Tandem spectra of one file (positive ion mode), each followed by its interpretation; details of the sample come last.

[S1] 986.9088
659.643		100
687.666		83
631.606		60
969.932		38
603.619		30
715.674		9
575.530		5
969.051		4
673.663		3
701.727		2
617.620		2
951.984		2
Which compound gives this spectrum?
Composition C63H120NO6+; not identified further. RT 30.3 min.

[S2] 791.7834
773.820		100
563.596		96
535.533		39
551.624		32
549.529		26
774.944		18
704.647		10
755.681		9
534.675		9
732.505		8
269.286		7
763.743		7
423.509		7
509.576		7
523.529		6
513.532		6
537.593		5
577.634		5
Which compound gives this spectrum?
Ion formula probably C52H103O4+. This ion alone may not settle the call. RT 30.3 min.

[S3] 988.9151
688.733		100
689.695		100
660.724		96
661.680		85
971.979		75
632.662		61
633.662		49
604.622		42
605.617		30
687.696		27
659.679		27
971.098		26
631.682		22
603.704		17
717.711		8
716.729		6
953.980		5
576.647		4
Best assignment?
Ion formula probably C63H120NO6+. What was isolated is the M+2 isotope of that ion. RT 30.3 min.

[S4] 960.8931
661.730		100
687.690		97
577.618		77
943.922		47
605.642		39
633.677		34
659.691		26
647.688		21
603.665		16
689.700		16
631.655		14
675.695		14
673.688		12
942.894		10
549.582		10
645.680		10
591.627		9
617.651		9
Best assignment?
Ion formula probably C61H118NO6+. RT 30.3 min.

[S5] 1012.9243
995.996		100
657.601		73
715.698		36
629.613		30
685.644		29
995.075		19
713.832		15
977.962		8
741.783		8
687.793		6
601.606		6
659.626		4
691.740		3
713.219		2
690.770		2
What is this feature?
Ion formula probably C65H122NO6+. RT 30.3 min.

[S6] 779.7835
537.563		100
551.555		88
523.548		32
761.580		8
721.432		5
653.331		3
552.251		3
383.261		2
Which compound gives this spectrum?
Ion formula probably C51H103O4+. A better scan would help confirm this. RT 30.4 min.

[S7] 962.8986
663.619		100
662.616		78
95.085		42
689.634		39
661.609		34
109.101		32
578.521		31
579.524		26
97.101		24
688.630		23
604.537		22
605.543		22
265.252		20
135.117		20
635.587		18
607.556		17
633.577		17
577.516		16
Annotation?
Ion formula probably C61H118NO6+. What was isolated is the M+2 isotope of that ion. RT 30.4 min.

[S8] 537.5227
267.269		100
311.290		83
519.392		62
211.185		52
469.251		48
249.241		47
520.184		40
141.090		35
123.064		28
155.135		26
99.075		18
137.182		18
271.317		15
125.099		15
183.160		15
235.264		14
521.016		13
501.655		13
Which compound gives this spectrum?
Ion formula probably C35H69O3+. RT 30.5 min.

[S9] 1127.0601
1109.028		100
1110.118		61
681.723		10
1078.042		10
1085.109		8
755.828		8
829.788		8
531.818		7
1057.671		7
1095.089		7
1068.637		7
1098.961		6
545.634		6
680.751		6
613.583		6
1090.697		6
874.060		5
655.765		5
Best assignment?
Ion formula probably C73H140NO6+. RT 30.7 min.
Peak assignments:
- m/z 681.723 C49H93+
- m/z 1109.028 C73H136O6+•

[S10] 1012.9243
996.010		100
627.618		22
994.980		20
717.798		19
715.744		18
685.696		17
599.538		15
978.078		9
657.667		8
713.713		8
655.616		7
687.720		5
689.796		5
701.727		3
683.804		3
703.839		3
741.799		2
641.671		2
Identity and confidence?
Ion formula probably C65H122NO6+. RT 30.7 min.

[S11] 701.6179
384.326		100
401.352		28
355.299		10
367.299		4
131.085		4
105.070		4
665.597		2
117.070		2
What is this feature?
Tentatively CCCCCCC(O)CCCCCCCCCCC(=O)NCc1cccc(CNC(=O)CCCCCCCCCCC(O)CCCCCC)c1 or a related isomer (C44H80N2O4, [M+H]+). Class: Fatty Acyls. RT 30.7 min.
Ranked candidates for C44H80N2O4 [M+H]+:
- CCCCCCC(O)CCCCCCCCCCC(=O)NCc1cccc(CNC(=O)CCCCCCCCCCC(O)CCCCCC)c1, p=53%
- something else, p=47%
Peak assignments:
- m/z 355.299 C25H39O+
- m/z 384.326 C26H42NO+
- m/z 401.352 C26H45N2O+

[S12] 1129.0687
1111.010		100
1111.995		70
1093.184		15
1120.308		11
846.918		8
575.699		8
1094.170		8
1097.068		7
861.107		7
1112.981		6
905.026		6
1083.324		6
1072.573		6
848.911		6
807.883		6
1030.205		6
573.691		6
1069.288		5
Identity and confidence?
Ion formula probably C73H140NO6+. What was isolated is the M+2 isotope of that ion. RT 30.7 min.

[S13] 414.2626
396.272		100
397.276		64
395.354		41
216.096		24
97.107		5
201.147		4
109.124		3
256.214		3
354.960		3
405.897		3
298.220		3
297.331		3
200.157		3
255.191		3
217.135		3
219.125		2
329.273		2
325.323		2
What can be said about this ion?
Composition C25H36NO4+; not identified further. A better scan would help confirm this. Some main peaks are unassigned, so the spectrum may be mixed. RT 30.7 min.

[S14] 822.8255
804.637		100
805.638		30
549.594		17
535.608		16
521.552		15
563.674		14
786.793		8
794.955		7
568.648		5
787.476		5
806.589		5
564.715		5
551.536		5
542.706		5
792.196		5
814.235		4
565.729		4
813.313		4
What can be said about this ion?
Ion formula probably C53H108NO4+. A better scan would help confirm this. RT 30.8 min.

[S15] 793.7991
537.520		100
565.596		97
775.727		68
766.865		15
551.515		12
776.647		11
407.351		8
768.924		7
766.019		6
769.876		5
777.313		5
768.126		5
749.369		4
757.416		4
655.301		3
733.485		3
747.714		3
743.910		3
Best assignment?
Ion formula probably C52H105O4+. RT 30.8 min.

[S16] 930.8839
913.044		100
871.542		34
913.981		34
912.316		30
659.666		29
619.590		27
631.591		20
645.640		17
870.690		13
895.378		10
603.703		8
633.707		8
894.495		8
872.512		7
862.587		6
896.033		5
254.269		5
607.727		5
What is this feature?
Ion formula probably C60H116NO5+. A better scan would help confirm this. RT 31.0 min.

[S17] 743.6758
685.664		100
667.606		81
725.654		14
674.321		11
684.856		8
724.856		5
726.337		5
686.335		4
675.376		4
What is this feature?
Ion formula probably C49H88N2NaO+. A better scan would help confirm this. RT 31.2 min.

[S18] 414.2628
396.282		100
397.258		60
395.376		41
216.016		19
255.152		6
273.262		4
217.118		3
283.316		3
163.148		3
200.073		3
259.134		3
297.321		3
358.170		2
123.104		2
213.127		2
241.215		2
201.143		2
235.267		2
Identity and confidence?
Ion formula probably C25H36NO4+. RT 31.2 min.

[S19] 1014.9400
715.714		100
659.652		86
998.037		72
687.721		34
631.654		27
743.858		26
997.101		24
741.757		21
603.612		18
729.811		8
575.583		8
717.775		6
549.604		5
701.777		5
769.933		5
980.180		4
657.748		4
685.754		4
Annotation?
Ion formula probably C65H124NO6+. RT 31.3 min.

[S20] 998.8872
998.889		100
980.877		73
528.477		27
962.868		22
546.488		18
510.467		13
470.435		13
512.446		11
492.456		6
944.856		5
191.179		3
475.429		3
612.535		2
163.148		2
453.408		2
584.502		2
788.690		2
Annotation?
Precursor loses H2O to 980.877, 2 H2O to 962.868. No formula scored well. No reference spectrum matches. RT 31.5 min.

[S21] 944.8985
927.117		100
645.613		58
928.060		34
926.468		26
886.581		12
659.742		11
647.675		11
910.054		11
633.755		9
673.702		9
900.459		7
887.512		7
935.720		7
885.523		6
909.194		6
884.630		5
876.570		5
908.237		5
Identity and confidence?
Ion formula probably C61H118NO5+. RT 31.5 min.

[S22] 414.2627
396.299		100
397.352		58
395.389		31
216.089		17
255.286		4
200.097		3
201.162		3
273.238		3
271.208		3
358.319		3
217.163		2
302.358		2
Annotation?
Composition C25H36NO4+; not identified further. A better scan would help confirm this. Some main peaks are unassigned, so the spectrum may be mixed. RT 31.9 min.

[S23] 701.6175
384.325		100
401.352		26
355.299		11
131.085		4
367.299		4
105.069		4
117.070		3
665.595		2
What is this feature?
Tentatively CCCCCCC(O)CCCCCCCCCCC(=O)NCc1cccc(CNC(=O)CCCCCCCCCCC(O)CCCCCC)c1 or a related isomer (C44H80N2O4, [M+H]+). Class: Fatty Acyls. RT 31.9 min.
Ranked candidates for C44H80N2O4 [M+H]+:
- CCCCCCC(O)CCCCCCCCCCC(=O)NCc1cccc(CNC(=O)CCCCCCCCCCC(O)CCCCCC)c1, p=53%
- something else, p=47%
Peak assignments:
- m/z 131.085 C10H11+
- m/z 355.299 C25H39O+
- m/z 367.299 C26H39O+
- m/z 384.325 C26H42NO+
- m/z 401.352 C26H45N2O+

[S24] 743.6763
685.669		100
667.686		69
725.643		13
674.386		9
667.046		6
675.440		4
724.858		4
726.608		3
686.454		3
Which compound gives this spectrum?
Ion formula probably C49H88N2NaO+. A better scan would help confirm this. RT 31.9 min.

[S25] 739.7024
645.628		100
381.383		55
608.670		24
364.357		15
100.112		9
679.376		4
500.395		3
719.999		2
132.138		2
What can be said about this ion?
Small ions: 100.112 C6H14N+. Formula candidates: C49H91N2O2+ (score 0.46, explains 79%); C44H91N4O4+ (score 0.08, explains 79%). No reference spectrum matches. RT 32.0 min.

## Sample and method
Source given for the study: soil microbial community
Mass spectrometer: LTQ Orbitrap Velos Pro
Preparation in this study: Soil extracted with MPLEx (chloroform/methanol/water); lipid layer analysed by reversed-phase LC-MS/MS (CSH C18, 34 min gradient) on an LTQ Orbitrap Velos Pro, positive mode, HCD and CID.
Run details: time: 10 min after wet-up; method: LC-MS/MS positive mode, reversed-phase lipidomics; treatment: rewetting with water to 19% gravimetric water; material: arid grassland soil
Dataset: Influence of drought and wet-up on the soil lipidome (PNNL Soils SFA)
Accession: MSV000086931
